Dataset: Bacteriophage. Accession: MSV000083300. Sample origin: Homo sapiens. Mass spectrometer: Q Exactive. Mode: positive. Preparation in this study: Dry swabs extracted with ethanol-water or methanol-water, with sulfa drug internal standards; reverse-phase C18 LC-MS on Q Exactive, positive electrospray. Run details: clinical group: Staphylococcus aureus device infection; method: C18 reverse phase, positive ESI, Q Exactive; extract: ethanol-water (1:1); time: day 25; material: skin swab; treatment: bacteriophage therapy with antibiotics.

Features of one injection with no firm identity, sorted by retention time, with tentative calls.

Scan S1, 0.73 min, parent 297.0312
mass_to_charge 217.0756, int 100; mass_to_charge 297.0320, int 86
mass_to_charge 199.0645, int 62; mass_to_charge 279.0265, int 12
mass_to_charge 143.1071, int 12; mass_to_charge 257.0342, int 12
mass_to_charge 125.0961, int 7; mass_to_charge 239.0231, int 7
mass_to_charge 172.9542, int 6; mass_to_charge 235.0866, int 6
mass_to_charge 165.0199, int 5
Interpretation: Losses from the precursor: SO3 to 217.0756.

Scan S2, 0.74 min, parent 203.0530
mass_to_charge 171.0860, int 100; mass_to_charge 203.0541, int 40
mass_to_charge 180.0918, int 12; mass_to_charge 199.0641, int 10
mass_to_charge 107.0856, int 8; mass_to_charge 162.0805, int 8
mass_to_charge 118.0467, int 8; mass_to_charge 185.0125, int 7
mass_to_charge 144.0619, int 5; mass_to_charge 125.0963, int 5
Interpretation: Unknown.

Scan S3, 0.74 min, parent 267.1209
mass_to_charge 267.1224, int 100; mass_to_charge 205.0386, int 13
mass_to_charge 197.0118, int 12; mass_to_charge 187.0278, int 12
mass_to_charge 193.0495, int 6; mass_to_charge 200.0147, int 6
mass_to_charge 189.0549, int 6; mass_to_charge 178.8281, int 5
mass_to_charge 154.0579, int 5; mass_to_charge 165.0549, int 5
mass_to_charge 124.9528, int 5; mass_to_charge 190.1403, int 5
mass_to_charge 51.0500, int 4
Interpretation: Tentative composition C12H20NaO5+. A better scan would help confirm this.

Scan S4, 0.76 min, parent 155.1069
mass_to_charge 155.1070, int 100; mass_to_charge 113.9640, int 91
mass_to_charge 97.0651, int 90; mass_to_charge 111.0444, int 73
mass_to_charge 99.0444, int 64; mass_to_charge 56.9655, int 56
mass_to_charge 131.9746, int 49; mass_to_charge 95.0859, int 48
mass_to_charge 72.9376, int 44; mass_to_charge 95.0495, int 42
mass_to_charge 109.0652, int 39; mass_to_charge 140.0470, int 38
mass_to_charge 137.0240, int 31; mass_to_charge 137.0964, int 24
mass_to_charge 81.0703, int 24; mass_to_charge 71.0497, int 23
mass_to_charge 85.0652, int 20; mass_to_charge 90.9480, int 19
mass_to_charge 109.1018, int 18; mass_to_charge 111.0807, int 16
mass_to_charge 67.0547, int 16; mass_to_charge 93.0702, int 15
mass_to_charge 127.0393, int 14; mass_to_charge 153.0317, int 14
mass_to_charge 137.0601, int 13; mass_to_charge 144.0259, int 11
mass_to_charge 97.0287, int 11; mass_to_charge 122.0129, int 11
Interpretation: C9H15O2+; most likely C9H14O2 as [M+H]+. No structure assigned.
Fragment ions: m/z 155.1070 C9H15O2+ (precursor); m/z 137.0964 C9H13O+; m/z 111.0807 C7H11O+; m/z 111.0444 C6H7O2+; m/z 109.1018 C8H13+; m/z 109.0652 C7H9O+; m/z 99.0444 C5H7O2+; m/z 97.0651 C6H9O+; m/z 97.0287 C5H5O2+; m/z 95.0859 C7H11+; m/z 95.0495 C6H7O+; m/z 93.0702 C7H9+; m/z 85.0652 C5H9O+; m/z 81.0703 C6H9+; m/z 71.0497 C4H7O+; m/z 67.0547 C5H7+

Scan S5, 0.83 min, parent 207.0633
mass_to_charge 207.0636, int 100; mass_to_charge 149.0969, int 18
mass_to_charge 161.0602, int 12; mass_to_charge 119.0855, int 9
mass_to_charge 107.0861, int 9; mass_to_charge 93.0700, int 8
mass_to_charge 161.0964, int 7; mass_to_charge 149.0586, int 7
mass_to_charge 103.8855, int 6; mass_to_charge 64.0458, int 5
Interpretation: The ion is C9H12NaO4+. This ion alone may not settle the call.

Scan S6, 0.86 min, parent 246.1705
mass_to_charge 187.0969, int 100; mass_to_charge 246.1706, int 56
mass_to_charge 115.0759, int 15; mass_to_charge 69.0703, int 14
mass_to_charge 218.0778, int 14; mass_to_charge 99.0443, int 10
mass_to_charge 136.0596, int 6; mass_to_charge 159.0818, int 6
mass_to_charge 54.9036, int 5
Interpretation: C12H24NO4+; most likely C12H24NO4 as [M]+. No structure assigned.
Fragment ions: m/z 246.1706 C12H24NO4+ (precursor); m/z 187.0969 C9H15O4+; m/z 115.0759 C6H11O2+; m/z 99.0443 C5H7O2+; m/z 69.0703 C5H9+

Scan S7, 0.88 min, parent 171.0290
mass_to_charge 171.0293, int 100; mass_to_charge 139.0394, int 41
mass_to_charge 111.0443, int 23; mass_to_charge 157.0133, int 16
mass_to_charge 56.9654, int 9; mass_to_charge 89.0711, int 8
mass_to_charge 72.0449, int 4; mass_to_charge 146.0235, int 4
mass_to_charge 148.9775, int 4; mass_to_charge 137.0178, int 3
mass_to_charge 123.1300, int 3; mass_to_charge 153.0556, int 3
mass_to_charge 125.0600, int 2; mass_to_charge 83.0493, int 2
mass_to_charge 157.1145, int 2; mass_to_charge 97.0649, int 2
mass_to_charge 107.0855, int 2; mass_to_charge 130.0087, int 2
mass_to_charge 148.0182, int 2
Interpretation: Tentative composition C7H7O5+. The call may need more than this one scan.

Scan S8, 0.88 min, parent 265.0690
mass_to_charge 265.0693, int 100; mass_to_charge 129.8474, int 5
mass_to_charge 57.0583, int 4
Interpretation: The ion is C11H14NaO6+. This ion alone may not settle the call.

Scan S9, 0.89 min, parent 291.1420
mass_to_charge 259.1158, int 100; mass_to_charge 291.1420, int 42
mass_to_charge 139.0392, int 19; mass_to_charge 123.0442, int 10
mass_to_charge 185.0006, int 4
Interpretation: Losses from the precursor: CH4O to 259.1158. Fragments with one fitting formula: 123.0442 C7H7O2+. Candidate ion formulas, none certain: C11H24NaO7+ (score 0.47, explains 86%); C17H23O2S+ (score 0.08, explains 61%).

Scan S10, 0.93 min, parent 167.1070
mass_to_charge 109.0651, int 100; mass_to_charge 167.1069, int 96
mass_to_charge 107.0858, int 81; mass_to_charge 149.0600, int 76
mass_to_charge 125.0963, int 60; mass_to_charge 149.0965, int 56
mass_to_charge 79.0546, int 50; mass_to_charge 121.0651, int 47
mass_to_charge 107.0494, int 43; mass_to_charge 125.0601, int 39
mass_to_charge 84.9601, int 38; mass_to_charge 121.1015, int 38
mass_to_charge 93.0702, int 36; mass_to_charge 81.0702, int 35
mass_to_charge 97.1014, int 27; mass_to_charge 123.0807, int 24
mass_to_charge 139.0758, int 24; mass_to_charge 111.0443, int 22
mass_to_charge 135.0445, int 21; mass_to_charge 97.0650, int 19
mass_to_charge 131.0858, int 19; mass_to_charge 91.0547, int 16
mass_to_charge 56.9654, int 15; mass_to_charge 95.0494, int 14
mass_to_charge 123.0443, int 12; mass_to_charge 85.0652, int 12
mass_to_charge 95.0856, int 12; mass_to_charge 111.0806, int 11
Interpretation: C10H15O2+; most likely C10H14O2 as [M+H]+. No structure assigned.
Fragment ions: m/z 167.1069 C10H15O2+ (precursor); m/z 149.0965 C10H13O+; m/z 139.0758 C8H11O2+; m/z 131.0858 C10H11+; m/z 125.0963 C8H13O+; m/z 125.0601 C7H9O2+; m/z 123.0807 C8H11O+; m/z 123.0443 C7H7O2+; m/z 121.1015 C9H13+; m/z 121.0651 C8H9O+; m/z 111.0806 C7H11O+; m/z 111.0443 C6H7O2+; m/z 109.0651 C7H9O+; m/z 107.0858 C8H11+; m/z 107.0494 C7H7O+; m/z 97.1014 C7H13+; m/z 97.0650 C6H9O+; m/z 95.0856 C7H11+; m/z 95.0494 C6H7O+; m/z 93.0702 C7H9+; m/z 91.0547 C7H7+; m/z 85.0652 C5H9O+; m/z 81.0702 C6H9+; m/z 79.0546 C6H7+

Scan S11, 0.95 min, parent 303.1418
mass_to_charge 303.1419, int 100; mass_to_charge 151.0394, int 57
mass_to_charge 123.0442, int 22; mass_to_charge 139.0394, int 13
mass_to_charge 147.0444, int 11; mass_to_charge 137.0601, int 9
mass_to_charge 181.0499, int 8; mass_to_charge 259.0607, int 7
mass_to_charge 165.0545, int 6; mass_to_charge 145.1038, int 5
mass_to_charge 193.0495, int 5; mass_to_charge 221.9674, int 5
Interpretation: Tentative composition C12H24NaO7+. This ion alone may not settle the call.
Fragment ions: m/z 303.1419 C12H24NaO7+ (precursor); m/z 165.0545 C9H9O3+; m/z 151.0394 C8H7O3+; m/z 147.0444 C9H7O2+; m/z 139.0394 C7H7O3+; m/z 137.0601 C8H9O2+; m/z 123.0442 C7H7O2+

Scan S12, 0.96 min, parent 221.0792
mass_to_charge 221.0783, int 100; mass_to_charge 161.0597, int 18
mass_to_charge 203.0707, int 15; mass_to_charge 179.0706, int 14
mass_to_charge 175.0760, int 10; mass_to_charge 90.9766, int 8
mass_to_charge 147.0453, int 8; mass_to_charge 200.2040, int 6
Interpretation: Tentative composition C10H14NaO4+. A better scan would help confirm this.
Fragment ions: m/z 221.0783 C10H14NaO4+ (precursor); m/z 179.0706 C10H11O3+; m/z 161.0597 C10H9O2+; m/z 147.0453 C9H7O2+

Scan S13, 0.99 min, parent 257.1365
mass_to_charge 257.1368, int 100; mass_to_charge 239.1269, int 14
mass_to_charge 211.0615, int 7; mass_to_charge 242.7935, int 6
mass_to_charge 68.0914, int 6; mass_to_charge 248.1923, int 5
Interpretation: Tentative composition C11H22NaO5+. A better scan would help confirm this.

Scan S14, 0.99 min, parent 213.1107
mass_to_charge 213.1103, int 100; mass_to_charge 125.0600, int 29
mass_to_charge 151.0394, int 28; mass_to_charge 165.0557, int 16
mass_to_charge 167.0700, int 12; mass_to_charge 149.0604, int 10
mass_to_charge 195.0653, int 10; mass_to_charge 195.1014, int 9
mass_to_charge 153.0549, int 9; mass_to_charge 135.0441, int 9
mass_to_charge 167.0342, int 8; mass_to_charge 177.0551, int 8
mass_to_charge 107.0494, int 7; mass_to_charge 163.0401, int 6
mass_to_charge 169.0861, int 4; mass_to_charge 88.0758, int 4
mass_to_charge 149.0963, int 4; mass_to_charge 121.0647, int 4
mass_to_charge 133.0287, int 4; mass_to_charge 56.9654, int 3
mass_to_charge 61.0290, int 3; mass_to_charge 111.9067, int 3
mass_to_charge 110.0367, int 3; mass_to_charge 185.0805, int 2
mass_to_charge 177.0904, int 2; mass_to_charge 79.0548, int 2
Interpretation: Losses from the precursor: H2O to 195.1014, C2H6O to 167.0700. Fragments with one fitting formula: 153.0549 C8H9O3+, 149.0963 C10H13O+, 125.0600 C7H9O2+, 121.0647 C8H9O+, 107.0494 C7H7O+, 88.0758 C4H10NO+, 79.0548 C6H7+, 61.0290 C2H5O2+.

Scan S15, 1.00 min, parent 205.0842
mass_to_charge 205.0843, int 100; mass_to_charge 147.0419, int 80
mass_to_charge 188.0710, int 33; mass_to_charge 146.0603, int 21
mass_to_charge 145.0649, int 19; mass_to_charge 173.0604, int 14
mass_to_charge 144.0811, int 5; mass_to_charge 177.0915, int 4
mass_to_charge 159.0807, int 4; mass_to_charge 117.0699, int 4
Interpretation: Tentative composition C10H14NaO3+. A better scan would help confirm this.
Fragment ions: m/z 205.0843 C10H14NaO3+ (precursor); m/z 147.0419 C7H8NaO2+; m/z 145.0649 C10H9O+; m/z 117.0699 C9H9+

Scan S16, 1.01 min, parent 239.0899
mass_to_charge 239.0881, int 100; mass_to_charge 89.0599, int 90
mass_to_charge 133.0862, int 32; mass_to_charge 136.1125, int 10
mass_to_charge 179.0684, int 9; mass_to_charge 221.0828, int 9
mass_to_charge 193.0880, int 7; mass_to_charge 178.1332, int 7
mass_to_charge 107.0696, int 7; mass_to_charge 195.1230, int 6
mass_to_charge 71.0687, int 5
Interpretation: C10H16NaO5+; most likely C10H16O5 as [M+Na]+. No structure assigned. A better scan would help confirm this.
Fragment ions: m/z 239.0881 C10H16NaO5+ (precursor); m/z 179.0684 C8H12NaO3+; m/z 133.0862 C6H13O3+; m/z 107.0696 C4H11O3+; m/z 89.0599 C4H9O2+

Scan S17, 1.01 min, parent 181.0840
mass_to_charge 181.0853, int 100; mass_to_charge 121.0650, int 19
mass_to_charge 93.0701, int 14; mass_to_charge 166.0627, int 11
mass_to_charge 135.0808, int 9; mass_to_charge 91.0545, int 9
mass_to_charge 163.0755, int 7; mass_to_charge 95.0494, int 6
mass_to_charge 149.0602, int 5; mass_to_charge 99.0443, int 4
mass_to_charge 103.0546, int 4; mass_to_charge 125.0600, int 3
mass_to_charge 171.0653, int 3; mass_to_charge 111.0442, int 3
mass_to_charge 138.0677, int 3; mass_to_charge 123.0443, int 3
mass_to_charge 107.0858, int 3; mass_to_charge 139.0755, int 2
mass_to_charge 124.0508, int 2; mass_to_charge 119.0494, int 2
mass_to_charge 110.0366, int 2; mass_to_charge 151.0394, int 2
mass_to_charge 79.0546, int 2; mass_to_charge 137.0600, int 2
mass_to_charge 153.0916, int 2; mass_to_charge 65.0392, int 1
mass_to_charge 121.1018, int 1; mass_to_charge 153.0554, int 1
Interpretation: Tentative composition C8H14NaO3+. The call may need more than this one scan.
Fragment ions: m/z 181.0853 C8H14NaO3+ (precursor); m/z 139.0755 C8H11O2+; m/z 125.0600 C7H9O2+; m/z 121.0650 C8H9O+; m/z 111.0442 C6H7O2+; m/z 107.0858 C8H11+; m/z 103.0546 C8H7+; m/z 99.0443 C5H7O2+; m/z 95.0494 C6H7O+; m/z 93.0701 C7H9+; m/z 91.0545 C7H7+; m/z 79.0546 C6H7+; m/z 65.0392 C5H5+

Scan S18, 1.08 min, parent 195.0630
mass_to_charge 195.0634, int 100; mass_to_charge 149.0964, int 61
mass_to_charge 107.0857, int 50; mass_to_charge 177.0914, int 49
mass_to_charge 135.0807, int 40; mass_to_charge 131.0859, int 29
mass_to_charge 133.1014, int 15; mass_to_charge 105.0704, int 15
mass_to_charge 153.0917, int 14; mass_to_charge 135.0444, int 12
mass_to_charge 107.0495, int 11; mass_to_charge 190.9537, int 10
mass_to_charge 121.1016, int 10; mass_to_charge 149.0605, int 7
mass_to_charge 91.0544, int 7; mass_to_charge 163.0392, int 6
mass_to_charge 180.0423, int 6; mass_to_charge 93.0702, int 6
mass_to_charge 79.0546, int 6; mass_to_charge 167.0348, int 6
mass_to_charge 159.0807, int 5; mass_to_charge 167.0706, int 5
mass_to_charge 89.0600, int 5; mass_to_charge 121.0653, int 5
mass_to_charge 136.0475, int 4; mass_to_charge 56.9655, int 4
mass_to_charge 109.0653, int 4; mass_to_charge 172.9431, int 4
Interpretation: Tentative composition C8H12NaO4+.

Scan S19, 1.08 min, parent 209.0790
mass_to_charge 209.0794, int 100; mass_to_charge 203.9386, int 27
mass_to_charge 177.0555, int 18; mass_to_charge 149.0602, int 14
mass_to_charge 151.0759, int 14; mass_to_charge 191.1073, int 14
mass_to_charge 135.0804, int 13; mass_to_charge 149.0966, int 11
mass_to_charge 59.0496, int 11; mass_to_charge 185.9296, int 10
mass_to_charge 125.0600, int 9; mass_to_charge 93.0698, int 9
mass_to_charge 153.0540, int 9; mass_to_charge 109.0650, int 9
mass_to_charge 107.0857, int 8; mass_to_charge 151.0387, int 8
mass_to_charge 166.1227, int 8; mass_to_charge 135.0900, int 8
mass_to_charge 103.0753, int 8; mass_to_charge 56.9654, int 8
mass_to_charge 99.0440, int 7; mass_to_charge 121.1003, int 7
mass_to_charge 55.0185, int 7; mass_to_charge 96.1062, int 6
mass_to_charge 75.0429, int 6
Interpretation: Tentative composition C9H14NaO4+. A better scan would help confirm this.
